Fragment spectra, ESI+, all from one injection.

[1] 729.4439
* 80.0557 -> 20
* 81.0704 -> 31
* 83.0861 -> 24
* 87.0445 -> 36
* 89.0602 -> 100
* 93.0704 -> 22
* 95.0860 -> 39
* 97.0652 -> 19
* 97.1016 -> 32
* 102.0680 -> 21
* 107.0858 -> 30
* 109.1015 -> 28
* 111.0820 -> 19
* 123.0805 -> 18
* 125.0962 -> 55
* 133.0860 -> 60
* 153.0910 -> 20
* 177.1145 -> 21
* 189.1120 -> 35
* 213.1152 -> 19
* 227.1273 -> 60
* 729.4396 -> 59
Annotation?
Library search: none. No confident formula. By mass alone: 133.0860 C6H13O3+, 125.0962 C8H13O+, 123.0805 C8H11O+, 109.1015 C8H13+, 107.0858 C8H11+, 97.1016 C7H13+, 97.0652 C6H9O+, 95.0860 C7H11+, 93.0704 C7H9+, 89.0602 C4H9O2+, 87.0445 C4H7O2+, 83.0861 C6H11+, 81.0704 C6H9+. Possible markers: 133.0860 (polyethylene glycol unit), 89.0602 (polyethylene glycol unit). RT = 5.1 min

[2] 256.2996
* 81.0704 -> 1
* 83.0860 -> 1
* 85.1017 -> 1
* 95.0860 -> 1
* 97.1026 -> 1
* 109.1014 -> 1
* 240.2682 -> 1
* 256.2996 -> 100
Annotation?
Composition C17H38N+; not identified further. RT = 5.2 min

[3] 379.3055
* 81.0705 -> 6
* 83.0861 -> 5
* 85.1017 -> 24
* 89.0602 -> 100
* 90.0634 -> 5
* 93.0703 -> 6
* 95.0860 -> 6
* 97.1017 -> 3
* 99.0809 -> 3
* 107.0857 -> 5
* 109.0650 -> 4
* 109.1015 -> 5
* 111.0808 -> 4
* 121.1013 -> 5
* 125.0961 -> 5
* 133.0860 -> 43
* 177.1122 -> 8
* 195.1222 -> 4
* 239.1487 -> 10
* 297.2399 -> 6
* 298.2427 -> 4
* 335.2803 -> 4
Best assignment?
Tentatively 2-[2-[2-[2-(2-decoxyethoxy)ethoxy]ethoxy]ethoxy]ethanol, CCCCCCCCCCOCCOCCOCCOCCOCCO or a related isomer (C20H42O6, [M+H]+). Likely class: Organooxygen compounds. Confidence 0.61. RT = 5.3 min.
Annotated peaks: m/z 239.1487 C10H23O6+ (C10H20 lost); m/z 177.1122 C8H17O4+; m/z 133.0860 C6H13O3+; m/z 125.0961 C8H13O+; m/z 121.1013 C9H13+; m/z 109.1015 C8H13+; m/z 107.0857 C8H11+; m/z 95.0860 C7H11+; m/z 93.0703 C7H9+; m/z 89.0602 C4H9O2+; m/z 85.1017 C6H13+; m/z 83.0861 C6H11+; m/z 81.0705 C6H9+
Ranked candidates for C20H42O6 [M+H]+: 61% 2-[2-[2-[2-(2-decoxyethoxy)ethoxy]ethoxy]ethoxy]ethanol, CCCCCCCCCCOCCOCCOCCOCCOCCO; 6% CCCCCCC(C)CCOCCOCCOCCOCCOCCO; 33% none of these

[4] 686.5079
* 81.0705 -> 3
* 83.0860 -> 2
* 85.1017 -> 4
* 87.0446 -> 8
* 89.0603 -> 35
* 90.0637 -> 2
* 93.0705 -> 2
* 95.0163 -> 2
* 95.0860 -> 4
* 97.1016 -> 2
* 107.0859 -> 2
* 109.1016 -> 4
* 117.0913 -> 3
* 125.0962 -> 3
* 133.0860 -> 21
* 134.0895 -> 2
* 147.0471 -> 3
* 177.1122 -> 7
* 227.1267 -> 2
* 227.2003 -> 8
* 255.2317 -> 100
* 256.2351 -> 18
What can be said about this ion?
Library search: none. No confident formula. By mass alone: 133.0860 C6H13O3+, 89.0603 C4H9O2+, 87.0446 C4H7O2+. Possible markers: 133.0860 (polyethylene glycol unit), 89.0603 (polyethylene glycol unit). RT = 5.6 min

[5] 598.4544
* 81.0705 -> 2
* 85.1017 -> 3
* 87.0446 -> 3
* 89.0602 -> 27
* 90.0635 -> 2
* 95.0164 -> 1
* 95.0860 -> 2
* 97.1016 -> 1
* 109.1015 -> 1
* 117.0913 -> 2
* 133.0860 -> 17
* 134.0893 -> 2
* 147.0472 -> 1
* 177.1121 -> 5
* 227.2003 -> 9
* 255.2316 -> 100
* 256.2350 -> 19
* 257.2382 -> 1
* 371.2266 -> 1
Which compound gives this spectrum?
Tentatively CCCCCCCCCCCCCC(=O)OCCOCCOCCOCCOCCOCCOCCOCCO or a related isomer (C30H60O10, [M+NH4]+). Confidence 0.66. RT = 5.6 min.
Annotated peaks: m/z 255.2316 C16H31O2+; m/z 227.2003 C14H27O2+; m/z 177.1121 C8H17O4+; m/z 133.0860 C6H13O3+; m/z 89.0602 C4H9O2+
Ranked candidates for C30H60O10 [M+NH4]+: 66% CCCCCCCCCCCCCC(=O)OCCOCCOCCOCCOCCOCCOCCOCCO; 34% none of these

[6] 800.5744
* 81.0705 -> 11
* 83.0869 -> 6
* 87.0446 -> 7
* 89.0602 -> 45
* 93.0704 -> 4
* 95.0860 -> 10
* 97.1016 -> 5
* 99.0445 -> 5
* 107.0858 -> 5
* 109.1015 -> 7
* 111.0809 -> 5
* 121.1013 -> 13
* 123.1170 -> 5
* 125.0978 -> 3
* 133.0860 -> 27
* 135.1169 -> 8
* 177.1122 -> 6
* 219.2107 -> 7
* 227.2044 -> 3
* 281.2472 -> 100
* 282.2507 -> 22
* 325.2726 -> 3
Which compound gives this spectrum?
Ion C40H82NO14+, likely [M+NH4]+ of C40H78O14; structure open. Likely class: Fatty Acyls. Confidence 0.86. RT = 5.7 min.
Annotated peaks: m/z 281.2472 C18H33O2+; m/z 219.2107 C16H27+; m/z 177.1122 C8H17O4+; m/z 135.1169 C10H15+; m/z 133.0860 C6H13O3+; m/z 123.1170 C9H15+; m/z 121.1013 C9H13+; m/z 111.0809 C7H11O+; m/z 109.1015 C8H13+; m/z 107.0858 C8H11+; m/z 99.0445 C5H7O2+; m/z 97.1016 C7H13+; m/z 95.0860 C7H11+; m/z 93.0704 C7H9+; m/z 89.0602 C4H9O2+; m/z 87.0446 C4H7O2+; m/z 81.0705 C6H9+
Ranked candidates for C40H78O14 [M+NH4]+: 13% CCCCCCC=CCCCCCCCC(=O)OCCOCCOCCOCCOCCOCCOCCOCCOCCOCCOCCOCCO (in silico); 4% CCCCCCC(O)CC=CCCCCCCCC(=O)OCCOCCOCCOCCOCCOCCOCCOCCOCCOCCOCCO (in silico); 83% none of these

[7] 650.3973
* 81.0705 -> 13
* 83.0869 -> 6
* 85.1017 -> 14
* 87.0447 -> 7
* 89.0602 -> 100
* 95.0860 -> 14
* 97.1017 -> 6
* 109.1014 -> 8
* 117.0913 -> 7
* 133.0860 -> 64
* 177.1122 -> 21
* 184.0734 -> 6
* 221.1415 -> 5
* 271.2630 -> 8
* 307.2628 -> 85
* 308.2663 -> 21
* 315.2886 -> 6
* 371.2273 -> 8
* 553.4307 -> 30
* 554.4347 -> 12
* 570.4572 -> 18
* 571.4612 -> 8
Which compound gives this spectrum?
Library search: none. No confident formula. By mass alone: 133.0860 C6H13O3+, 117.0913 C6H13O2+, 109.1014 C8H13+, 97.1017 C7H13+, 95.0860 C7H11+, 89.0602 C4H9O2+, 87.0447 C4H7O2+, 85.1017 C6H13+, 81.0705 C6H9+. Possible markers: 133.0860 (polyethylene glycol unit), 89.0602 (polyethylene glycol unit). RT = 5.8 min

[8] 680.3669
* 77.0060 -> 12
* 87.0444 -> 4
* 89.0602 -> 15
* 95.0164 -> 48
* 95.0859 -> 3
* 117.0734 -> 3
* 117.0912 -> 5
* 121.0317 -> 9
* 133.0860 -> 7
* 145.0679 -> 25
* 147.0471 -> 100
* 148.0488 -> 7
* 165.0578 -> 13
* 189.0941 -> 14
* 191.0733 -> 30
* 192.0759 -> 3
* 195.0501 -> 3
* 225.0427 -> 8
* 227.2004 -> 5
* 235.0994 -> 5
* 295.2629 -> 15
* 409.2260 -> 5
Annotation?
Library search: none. Candidate ion formulas, none certain: C32H58NO12S+, score 0.58. If C32H58NO12S+: peaks explained: 409.2260 C19H37O7S+, 295.2629 C19H35O2+, 227.2004 C14H27O2+, 225.0427 C7H13O6S+, 191.0733 C8H15O3S+, 189.0941 C9H17O2S+, 165.0578 C6H13O3S+, 147.0471 C6H11O2S+, 145.0679 C7H13OS+, 133.0860 C6H13O3+, 121.0317 C4H9O2S+, 117.0912 C6H13O2+, 95.0164 C2H7O2S+, 89.0602 C4H9O2+, 77.0060 C2H5OS+. RT = 5.8 min

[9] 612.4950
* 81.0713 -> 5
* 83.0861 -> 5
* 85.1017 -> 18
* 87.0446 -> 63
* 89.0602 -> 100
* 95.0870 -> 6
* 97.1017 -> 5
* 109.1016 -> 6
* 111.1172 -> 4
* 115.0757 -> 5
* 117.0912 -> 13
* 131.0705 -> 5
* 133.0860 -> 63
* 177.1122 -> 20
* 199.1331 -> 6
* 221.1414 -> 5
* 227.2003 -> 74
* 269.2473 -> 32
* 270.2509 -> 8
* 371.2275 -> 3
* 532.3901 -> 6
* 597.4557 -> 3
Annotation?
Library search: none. No confident formula. By mass alone: 133.0860 C6H13O3+, 131.0705 C6H11O3+, 117.0912 C6H13O2+, 109.1016 C8H13+, 97.1017 C7H13+, 89.0602 C4H9O2+, 87.0446 C4H7O2+, 85.1017 C6H13+. Possible markers: 133.0860 (polyethylene glycol unit), 89.0602 (polyethylene glycol unit). RT = 5.8 min

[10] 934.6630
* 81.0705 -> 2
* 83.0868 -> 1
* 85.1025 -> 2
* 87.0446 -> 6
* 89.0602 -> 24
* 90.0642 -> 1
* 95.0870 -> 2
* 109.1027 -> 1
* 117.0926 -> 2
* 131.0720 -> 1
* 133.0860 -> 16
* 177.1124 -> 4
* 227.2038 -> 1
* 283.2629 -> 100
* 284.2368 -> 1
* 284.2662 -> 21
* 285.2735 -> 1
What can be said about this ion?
[M+NH4]+ of C46H92O17; probably CCCCCCCCCCCCCCCC(=O)OCCOCCOCCOCCOCCOCCOCCOCCOCCOCCOCCOCCOCCOCCOCCO or a near isomer. Confidence 0.71. RT = 5.8 min.
Annotated peaks: m/z 283.2629 C18H35O2+; m/z 177.1124 C8H17O4+; m/z 133.0860 C6H13O3+; m/z 89.0602 C4H9O2+; m/z 87.0446 C4H7O2+
Ranked candidates for C46H92O17 [M+NH4]+: 71% CCCCCCCCCCCCCCCC(=O)OCCOCCOCCOCCOCCOCCOCCOCCOCCOCCOCCOCCOCCOCCOCCO; 29% none of these

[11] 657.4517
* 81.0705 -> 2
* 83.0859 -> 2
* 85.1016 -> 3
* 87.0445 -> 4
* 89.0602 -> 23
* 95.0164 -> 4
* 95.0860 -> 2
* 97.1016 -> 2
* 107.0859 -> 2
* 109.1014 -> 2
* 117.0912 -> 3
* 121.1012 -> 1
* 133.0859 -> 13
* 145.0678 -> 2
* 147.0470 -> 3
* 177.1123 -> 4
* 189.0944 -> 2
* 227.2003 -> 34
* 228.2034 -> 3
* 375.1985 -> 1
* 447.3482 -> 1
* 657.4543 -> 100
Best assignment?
Tentatively CCCCCCCCC=CCCCCCCCC(=O)OCCOCCOCCOCCOCCOCCOCCOCCO or a related isomer (C34H66O10, [M+Na]+). This ion alone may not settle the call. Confidence 0.51. RT = 5.9 min.
Annotated peaks: m/z 657.4543 C34H66NaO10+ precursor; m/z 375.1985 C16H32NaO8+; m/z 227.2003 C14H27O2+; m/z 117.0912 C6H13O2+; m/z 109.1014 C8H13+; m/z 107.0859 C8H11+; m/z 97.1016 C7H13+; m/z 95.0860 C7H11+; m/z 87.0445 C4H7O2+; m/z 85.1016 C6H13+; m/z 83.0859 C6H11+; m/z 81.0705 C6H9+

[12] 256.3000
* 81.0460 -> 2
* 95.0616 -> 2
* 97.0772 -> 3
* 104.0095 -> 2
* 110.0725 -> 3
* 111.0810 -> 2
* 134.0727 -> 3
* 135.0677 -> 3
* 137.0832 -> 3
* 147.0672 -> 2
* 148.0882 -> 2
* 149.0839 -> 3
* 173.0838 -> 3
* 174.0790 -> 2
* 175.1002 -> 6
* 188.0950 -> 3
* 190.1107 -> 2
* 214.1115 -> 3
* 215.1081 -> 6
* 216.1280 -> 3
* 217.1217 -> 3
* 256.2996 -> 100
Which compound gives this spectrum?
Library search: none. No confident formula. RT = 7.1 min

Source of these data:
Source: Homo sapiens
MS platform: Q Exactive
Preparation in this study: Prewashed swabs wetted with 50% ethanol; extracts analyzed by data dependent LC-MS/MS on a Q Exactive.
This injection: extract: 50% ethanol swab; material: skin and surface swab
Title: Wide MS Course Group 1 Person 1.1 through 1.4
